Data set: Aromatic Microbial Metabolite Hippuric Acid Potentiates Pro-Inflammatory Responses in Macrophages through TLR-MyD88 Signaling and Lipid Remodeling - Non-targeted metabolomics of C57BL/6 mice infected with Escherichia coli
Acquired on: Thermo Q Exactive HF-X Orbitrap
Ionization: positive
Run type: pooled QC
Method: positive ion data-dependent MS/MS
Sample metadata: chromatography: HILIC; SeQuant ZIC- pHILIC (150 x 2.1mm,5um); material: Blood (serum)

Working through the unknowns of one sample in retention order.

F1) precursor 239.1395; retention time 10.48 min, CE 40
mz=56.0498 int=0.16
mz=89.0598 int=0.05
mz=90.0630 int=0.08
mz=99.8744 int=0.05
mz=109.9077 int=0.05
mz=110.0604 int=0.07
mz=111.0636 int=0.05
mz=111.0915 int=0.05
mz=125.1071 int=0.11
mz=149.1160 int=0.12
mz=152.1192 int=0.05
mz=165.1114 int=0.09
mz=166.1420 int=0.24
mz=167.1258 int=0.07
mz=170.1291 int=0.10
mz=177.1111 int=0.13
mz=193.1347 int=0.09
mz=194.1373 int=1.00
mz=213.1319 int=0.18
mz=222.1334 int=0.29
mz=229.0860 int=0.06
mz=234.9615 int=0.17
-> Best ion formula, uncertain: C12H19N2O3+. Another ion of the same compound would help confirm this. Much of the strong signal is not assigned to this ion.

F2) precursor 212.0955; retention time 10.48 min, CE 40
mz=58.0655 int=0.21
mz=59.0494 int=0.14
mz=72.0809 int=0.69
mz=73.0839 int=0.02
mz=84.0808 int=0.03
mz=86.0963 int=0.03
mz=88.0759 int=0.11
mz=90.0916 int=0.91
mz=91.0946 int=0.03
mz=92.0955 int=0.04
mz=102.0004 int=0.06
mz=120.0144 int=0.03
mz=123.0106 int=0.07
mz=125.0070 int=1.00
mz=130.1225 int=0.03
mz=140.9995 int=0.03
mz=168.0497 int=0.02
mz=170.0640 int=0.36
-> Ion C7H18NO4S+, likely [M+H]+ of C7H17NO4S; structure open. (p = 0.74).
Possible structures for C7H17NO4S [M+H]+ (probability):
C[N+](C)(CCO)CCCS(=O)(=O)[O-], p=0.36
CCN(CCO)CCCS(=O)(=O)O (in silico), p=0.04
not listed, p=0.60
Peaks:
123.0106 C3H7O3S+ (C4H11NO lost)
102.0004 C3H4NOS+
90.0916 C4H12NO+
88.0759 C4H10NO+
72.0809 C4H10N+
59.0494 C3H7O+
58.0655 C3H8N+

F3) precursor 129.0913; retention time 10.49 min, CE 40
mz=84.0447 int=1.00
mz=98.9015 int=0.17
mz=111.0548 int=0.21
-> Ion C7H13O2+, likely [M+H]+ of C7H12O2; structure open. Much of the strong signal is not assigned to this ion. The spectrum may be mixed.

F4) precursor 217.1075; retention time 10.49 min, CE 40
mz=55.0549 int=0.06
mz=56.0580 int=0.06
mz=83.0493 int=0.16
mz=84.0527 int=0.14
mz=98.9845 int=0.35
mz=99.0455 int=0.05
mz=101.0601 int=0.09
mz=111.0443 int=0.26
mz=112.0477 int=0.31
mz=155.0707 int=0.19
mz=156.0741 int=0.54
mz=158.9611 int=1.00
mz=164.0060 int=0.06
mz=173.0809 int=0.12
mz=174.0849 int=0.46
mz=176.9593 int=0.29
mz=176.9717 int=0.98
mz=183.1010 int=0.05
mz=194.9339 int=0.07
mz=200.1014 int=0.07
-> The ion is C10H17O5+. Another ion of the same compound would help confirm this. Much of the strong signal is not assigned to this ion.

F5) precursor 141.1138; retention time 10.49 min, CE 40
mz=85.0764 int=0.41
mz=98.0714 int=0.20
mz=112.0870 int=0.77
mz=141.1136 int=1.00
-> Likely Methenamine, C1N2CN3CN1CN(C2)C3 or a close isomer (C6H12N4, [M+H]+). (p = 0.78).
Possible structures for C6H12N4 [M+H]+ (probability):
Methenamine, C1N2CN3CN1CN(C2)C3, p=0.15
not listed, p=0.85
Peaks:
141.1136 C6H13N4+ (precursor)
112.0870 C5H10N3+ (CH3N lost)
98.0714 C4H8N3+ (C2H5N lost)
85.0764 C4H9N2+ (C2H4N2 lost)

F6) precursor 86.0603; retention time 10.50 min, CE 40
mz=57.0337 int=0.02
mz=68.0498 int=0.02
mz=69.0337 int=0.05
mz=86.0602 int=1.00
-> [M+H]+ of C4H7NO; a weak lead is 2-Pyrrolidinone, OC1=NCCC1 or something close to it. (p = 0.65).
Possible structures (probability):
2-Pyrrolidinone, OC1=NCCC1 as [M+H]+, p=0.16
gamma-Aminobutyric acid, NCCCC(=O)O as [M+H-H2O]+, p=0.05
not listed, p=0.79
Peaks:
86.0602 C4H8NO+ (precursor)
69.0337 C4H5O+ (NH3 lost)
68.0498 C4H6N+ (H2O lost)
57.0337 C3H5O+ (CH3N lost)

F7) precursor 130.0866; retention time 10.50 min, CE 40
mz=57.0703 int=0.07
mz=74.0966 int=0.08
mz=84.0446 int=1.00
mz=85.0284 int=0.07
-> Ion C6H12NO2+, likely [M+H]+ of C6H11NO2; structure open. (p = 0.89) The spectrum may be mixed.
Possible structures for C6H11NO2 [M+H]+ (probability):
Pipecolic acid, O=C(O)C1CCCCN1, p=0.38
not listed, p=0.62
Peaks:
85.0284 C4H5O2+ (C2H7N lost)
84.0446 C4H6NO+ (C2H6O lost)
74.0966 C4H12N+ (C2O2 lost)
57.0703 C4H9+ (C2H3NO2 lost)

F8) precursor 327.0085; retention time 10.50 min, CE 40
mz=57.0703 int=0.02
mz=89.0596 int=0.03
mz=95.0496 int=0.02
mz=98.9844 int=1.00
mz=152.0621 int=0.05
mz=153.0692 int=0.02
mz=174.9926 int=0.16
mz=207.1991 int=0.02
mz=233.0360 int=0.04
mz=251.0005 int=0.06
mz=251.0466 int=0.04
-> Best ion formula, uncertain: C9H19Cl3O4P+. (p = 0.88).
Possible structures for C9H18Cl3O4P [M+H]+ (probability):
Tris(1-chloro-2-propyl)phosphate, CC(CCl)OP(=O)(OC(C)CCl)OC(C)CCl, p=0.30
Tris(2-chloropropyl) phosphate, CC(Cl)COP(=O)(OCC(C)Cl)OCC(C)Cl, p=0.04
not listed, p=0.66

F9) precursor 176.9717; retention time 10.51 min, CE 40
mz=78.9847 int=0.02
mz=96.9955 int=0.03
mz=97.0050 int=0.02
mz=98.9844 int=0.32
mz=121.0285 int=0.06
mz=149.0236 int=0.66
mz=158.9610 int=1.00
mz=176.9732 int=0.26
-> [M+H]+ of CH6O6P2; a weak lead is Medronic acid, O=P(O)(O)CP(=O)(O)O or something close to it. (p = 0.52).
Possible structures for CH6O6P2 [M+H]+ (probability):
Medronic acid, O=P(O)(O)CP(=O)(O)O, p=0.48
not listed, p=0.52
Peaks:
176.9732 CH7O6P2+ (precursor)
158.9610 CH5O5P2+ (H2O lost)

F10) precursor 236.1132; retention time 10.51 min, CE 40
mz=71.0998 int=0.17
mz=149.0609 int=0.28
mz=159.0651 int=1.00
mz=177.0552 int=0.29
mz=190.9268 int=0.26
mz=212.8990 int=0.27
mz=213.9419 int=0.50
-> Tentatively triacetin, CC(=O)OCC(COC(C)=O)OC(C)=O (C9H14O6, [M+NH4]+).

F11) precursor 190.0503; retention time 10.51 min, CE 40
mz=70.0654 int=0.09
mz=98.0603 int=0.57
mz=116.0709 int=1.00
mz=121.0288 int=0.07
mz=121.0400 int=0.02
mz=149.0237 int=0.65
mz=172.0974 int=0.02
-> Best ion formula, uncertain: C10H8NO3+. The spectrum may be mixed.

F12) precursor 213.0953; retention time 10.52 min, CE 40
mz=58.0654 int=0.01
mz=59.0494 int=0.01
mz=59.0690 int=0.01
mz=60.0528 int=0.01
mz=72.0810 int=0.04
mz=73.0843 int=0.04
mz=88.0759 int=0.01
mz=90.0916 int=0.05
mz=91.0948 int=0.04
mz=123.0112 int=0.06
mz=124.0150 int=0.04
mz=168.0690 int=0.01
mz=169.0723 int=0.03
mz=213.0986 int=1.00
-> Small ions: 169.0723 C6H9N4O2+, 90.0916 C4H12NO+, 88.0759 C4H10NO+, 59.0494 C3H7O+, 58.0654 C3H8N+. No formula scored well. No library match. The spectrum may be mixed.

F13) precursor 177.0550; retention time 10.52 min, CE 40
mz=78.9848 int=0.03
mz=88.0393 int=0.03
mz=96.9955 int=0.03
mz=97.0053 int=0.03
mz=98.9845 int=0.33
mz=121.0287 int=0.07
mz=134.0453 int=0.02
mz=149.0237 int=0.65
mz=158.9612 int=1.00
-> Likely calcium adduct ion: CaC4H13N2O3+. (p = 0.64) The spectrum may be mixed.

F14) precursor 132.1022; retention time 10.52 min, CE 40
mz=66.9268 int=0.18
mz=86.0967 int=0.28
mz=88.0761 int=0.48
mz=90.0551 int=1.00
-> Ion C6H14NO2+, likely [M+H]+ of C6H13NO2; structure open. (p = 0.78).
Possible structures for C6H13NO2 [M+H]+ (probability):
2-(propan-2-ylamino)propanoic acid, CC(C)NC(C)C(=O)O, p=0.11
propan-2-yl (2S)-2-aminopropanoate, CC(C)OC(=O)C(C)N, p=0.06
2-(propylamino)propanoic acid, CCCNC(C)C(=O)O, p=0.04
not listed, p=0.79
Peaks:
90.0551 C3H8NO2+ (C3H6 lost)
88.0761 C4H10NO+ (C2H4O lost)
86.0967 C5H12N+ (CH2O2 lost)

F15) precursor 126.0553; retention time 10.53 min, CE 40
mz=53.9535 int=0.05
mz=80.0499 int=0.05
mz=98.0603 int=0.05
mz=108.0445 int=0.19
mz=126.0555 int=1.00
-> Ion C6H8NO2+, likely [M+H]+ of C6H7NO2; structure open. (p = 0.80).
Peaks:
126.0555 C6H8NO2+ (precursor)
108.0445 C6H6NO+ (H2O lost)
98.0603 C5H8NO+ (CO lost)
80.0499 C5H6N+ (CH2O2 lost)

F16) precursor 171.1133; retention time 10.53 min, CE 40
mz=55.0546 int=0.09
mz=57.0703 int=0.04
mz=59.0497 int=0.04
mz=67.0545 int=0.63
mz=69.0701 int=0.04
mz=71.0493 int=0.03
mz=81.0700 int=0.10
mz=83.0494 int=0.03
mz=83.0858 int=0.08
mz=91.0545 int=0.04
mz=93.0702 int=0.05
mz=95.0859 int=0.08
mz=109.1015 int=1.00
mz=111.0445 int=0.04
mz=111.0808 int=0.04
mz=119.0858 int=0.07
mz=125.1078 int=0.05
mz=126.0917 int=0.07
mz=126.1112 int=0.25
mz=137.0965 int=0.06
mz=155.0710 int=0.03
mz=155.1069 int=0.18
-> The ion is C8H15N2O2+.

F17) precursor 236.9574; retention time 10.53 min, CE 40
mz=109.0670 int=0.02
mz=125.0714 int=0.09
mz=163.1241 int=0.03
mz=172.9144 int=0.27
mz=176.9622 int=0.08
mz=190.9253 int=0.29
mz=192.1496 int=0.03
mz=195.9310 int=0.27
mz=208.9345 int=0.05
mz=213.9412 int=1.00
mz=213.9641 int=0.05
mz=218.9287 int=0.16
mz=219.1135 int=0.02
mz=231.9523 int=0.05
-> Reads as inorganic or metal-containing ion. (p = 0.80)

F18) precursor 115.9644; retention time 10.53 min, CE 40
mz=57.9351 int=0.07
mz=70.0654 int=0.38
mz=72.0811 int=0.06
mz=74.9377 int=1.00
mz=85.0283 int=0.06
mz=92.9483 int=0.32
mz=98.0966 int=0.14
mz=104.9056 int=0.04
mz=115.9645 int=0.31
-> No formula scored well. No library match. The spectrum may be mixed.

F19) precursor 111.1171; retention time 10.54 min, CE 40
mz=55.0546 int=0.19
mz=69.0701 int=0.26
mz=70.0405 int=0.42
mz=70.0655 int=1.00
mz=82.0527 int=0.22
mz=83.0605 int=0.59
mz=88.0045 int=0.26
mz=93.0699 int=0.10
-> Small ions: 69.0701 C5H9+, 55.0546 C4H7+. No formula scored well. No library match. The spectrum may be mixed.

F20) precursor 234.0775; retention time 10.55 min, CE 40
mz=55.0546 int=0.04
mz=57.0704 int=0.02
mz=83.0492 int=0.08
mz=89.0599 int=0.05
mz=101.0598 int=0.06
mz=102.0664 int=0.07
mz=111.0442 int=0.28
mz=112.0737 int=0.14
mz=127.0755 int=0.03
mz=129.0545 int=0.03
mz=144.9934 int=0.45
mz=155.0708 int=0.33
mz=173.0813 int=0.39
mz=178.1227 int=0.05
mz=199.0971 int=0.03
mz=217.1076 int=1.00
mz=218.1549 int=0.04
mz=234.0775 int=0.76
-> Best ion formula, uncertain: C7H17NNaO4S+. The spectrum may be mixed.

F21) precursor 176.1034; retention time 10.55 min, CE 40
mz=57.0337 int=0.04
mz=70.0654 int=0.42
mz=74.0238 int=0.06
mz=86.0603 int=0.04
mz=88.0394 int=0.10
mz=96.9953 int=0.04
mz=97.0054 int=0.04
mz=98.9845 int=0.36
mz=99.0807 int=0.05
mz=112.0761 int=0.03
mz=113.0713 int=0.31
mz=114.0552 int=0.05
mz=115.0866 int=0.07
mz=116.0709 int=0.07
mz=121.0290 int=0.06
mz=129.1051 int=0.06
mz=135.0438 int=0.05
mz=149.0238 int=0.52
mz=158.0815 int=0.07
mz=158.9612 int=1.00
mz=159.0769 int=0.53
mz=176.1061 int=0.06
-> [M+H]+ of C6H13N3O3, probably Citrulline, NC(=O)NCCCC(N)C(=O)O. Much of the strong signal is not assigned to this ion.

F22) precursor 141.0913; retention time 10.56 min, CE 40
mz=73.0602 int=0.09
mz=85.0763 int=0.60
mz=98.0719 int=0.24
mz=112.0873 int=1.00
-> Ion C8H13O2+, likely [M+H]+ of C8H12O2; structure open. The spectrum may be mixed.
